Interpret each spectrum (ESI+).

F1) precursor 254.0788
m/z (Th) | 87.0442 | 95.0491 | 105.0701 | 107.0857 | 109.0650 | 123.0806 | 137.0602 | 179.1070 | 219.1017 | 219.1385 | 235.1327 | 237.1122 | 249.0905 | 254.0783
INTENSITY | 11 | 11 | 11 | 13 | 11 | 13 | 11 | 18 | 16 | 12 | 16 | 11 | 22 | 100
ion | C4H7O2+ | C6H7O+ | C8H9+ | C8H11+ | C7H9O+ | C8H11O+ | C8H9O2+ | - | - | - | - | - | - | C13H13NNaO3+ (precursor)
What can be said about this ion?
Ion formula probably C13H13NNaO3+. This ion alone may not settle the call. (p = 0.79). RT = 185 s

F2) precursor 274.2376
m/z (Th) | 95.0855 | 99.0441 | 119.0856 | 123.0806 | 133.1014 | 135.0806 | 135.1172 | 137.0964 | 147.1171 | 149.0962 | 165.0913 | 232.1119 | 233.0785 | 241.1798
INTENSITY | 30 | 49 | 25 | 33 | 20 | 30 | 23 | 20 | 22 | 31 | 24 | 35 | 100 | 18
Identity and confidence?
No annotation. RT = 194 s

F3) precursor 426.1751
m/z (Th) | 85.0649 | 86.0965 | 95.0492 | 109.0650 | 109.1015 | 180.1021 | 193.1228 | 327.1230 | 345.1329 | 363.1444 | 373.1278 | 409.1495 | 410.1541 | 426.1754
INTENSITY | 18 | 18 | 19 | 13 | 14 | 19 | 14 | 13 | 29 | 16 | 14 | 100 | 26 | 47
ion | C5H9O+ | C5H12N+ | C6H7O+ | C7H9O+ | C8H13+ | C10H14NO2+ | C12H17O2+ | C19H19O5+ (CH9NO4 lost) | C19H21O6+ (CH7NO3 lost) | C19H23O7+ (CH5NO2 lost) | C20H21O7+ (2 H2O + NH3 lost) | C20H25O9+ (NH3 lost) | - | C20H28NO9+ (precursor)
Best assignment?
Ion formula probably C20H28NO9+. (p = 0.60). RT = 203 s

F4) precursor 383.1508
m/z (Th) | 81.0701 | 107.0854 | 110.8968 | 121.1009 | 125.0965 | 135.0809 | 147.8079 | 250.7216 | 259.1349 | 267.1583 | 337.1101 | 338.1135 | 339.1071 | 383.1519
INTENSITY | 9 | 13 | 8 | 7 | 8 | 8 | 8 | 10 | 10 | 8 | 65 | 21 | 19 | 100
ion | C6H9+ | C8H11+ | - | C9H13+ | C8H13O+ | C9H11O+ | - | - | C19H17N+• | - | C20H18ClN2O+ (C2H6O lost) | - | - | C22H24ClN2O2+ (precursor)
Best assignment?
Ion formula probably C22H24ClN2O2+. A better scan would help confirm this. (p = 0.72). RT = 238 s

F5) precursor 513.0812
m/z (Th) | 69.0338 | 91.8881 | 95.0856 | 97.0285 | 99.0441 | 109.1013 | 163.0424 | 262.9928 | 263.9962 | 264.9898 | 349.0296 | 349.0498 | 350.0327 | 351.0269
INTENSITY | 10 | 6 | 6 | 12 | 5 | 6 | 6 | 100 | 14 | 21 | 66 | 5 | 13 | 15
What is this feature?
Small ions: 109.1013 C8H13+, 97.0285 C5H5O2+, 95.0856 C7H11+, 69.0338 C4H5O+. RT = 249 s

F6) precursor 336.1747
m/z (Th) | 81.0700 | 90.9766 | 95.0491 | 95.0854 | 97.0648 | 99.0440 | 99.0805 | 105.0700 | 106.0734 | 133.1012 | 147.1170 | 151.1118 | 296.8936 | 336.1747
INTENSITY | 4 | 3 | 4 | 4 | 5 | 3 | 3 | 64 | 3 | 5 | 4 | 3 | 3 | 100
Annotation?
Small ions: 147.1170 C11H15+, 133.1012 C10H13+, 105.0700 C8H9+, 97.0648 C6H9O+, 95.0854 C7H11+, 95.0491 C6H7O+, 81.0700 C6H9+. RT = 253 s

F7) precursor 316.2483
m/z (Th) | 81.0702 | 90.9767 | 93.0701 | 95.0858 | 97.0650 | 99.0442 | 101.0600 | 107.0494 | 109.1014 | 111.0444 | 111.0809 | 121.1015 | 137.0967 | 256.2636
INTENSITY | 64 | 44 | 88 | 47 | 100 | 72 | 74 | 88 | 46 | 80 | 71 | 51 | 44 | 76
ion | C6H9+ | - | C7H9+ | C7H11+ | C6H9O+ | C5H7O2+ | C5H9O2+ | C7H7O+ | C8H13+ | C6H7O2+ | C7H11O+ | C9H13+ | C9H13O+ | -
Annotation?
Ion formula probably C17H34NO4+. (p = 0.82). RT = 253 s

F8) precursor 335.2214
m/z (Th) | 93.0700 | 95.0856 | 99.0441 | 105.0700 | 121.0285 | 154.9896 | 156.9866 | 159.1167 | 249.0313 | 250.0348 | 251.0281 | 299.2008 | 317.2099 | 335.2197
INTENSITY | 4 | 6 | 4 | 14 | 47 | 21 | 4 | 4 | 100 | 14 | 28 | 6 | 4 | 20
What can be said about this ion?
The ion is C20H31O4+. Much of the strong signal is not assigned to this ion. RT = 257 s

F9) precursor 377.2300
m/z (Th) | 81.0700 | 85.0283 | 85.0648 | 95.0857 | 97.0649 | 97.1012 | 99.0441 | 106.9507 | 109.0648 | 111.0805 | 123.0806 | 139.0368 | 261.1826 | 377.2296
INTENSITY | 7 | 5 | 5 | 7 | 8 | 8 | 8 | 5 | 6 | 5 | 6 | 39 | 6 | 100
ion | C6H9+ | C4H5O2+ | C5H9O+ | C7H11+ | C6H9O+ | C7H13+ | C5H7O2+ | - | C7H9O+ | C7H11O+ | C8H11O+ | C5H8NaO3+ | C15H26NaO2+ | C20H34NaO5+ (precursor)
What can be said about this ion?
Ion formula probably C20H34NaO5+. (p = 0.87). RT = 274 s

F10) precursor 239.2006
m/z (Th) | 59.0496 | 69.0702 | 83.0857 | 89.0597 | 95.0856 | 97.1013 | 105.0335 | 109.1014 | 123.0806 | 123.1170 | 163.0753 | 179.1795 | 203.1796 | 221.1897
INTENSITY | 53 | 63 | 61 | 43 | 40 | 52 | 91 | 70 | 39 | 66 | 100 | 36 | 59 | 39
ion | C3H7O+ | C5H9+ | C6H11+ | - | C7H11+ | C7H13+ | - | C8H13+ | C8H11O+ | C9H15+ | - | C13H23+ (C2H4O2 lost) | C15H23+ (2 H2O lost) | C15H25O+ (H2O lost)
What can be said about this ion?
Likely formula C15H26O2 ([M+H]+, ion C15H27O2+). (p = 0.92). RT = 274 s

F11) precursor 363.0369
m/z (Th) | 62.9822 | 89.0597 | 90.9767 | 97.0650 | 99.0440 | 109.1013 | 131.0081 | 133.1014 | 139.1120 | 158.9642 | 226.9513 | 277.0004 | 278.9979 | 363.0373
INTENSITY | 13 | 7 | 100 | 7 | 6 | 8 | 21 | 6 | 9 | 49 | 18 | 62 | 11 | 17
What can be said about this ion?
Small ions: 139.1120 C9H15O+, 133.1014 C10H13+, 109.1013 C8H13+, 99.0440 C5H7O2+, 97.0650 C6H9O+, 89.0597 C4H9O2+. RT = 291 s

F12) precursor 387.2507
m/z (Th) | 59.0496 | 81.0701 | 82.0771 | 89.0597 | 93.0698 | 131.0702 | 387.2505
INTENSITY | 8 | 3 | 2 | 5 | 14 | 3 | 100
ion | C3H7O+ | C6H9+ | - | - | C7H9+ | C6H11O3+ | C22H36NaO4+ (precursor)
Which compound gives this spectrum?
Ion formula probably C22H36NaO4+. (p = 0.51). RT = 292 s.
Ranked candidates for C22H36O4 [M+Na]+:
0.18 2-hydroxy-5-methoxy-3-pentadecyl[1,4]benzoquinone, CCCCCCCCCCCCCCCC1=C(O)C(=O)C=C(OC)C1=O
0.82 something else

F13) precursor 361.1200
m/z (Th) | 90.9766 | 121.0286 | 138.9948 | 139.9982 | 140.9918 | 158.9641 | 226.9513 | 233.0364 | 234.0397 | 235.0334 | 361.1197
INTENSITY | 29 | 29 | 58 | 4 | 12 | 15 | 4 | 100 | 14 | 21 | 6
ion | - | C7H5O2+ | C7H4ClO+ (*C(=O)c1ccc(Cl)cc1) | - | - | - | - | C13H10ClO2+ (*Oc1ccc(C(=O)c2ccc(Cl)cc2)cc1) | - | - | C20H22ClO4+ (precursor)
Identity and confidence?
[M+H]+ of C20H21ClO4, probably Fenofibrate, CC(C)OC(=O)C(C)(C)Oc1ccc(C(=O)c2ccc(Cl)cc2)cc1. Class: Benzene and substituted derivatives. (p = 0.85). RT = 363 s.
Ranked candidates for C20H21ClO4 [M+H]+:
0.85 Fenofibrate, CC(C)OC(=O)C(C)(C)Oc1ccc(C(=O)c2ccc(Cl)cc2)cc1
0.06 propyl 2-[4-(4-chlorobenzoyl)phenoxy]-2-methylpropanoate, CCCOC(=O)C(C)(C)Oc1ccc(C(=O)c2ccc(Cl)cc2)cc1
0.09 something else

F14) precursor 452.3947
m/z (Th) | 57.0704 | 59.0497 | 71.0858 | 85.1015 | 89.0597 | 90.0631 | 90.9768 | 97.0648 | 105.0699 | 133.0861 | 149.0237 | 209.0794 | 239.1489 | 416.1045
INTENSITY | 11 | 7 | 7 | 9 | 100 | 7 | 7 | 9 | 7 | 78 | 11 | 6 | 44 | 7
ion | C4H9+ | C3H7O+ | C5H11+ | C6H13+ | - | - | - | C6H9O+ | C8H9+ | - | - | - | C10H23O6+ | -
Annotation?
Likely formula C24H50O6 ([M+NH4]+, ion C24H54NO6+). (p = 0.89). RT = 406 s.
Ranked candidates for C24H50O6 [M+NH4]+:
0.44 CCCCCCCCCCCCCCOCCOCCOCCOCCOCCO
0.56 something else
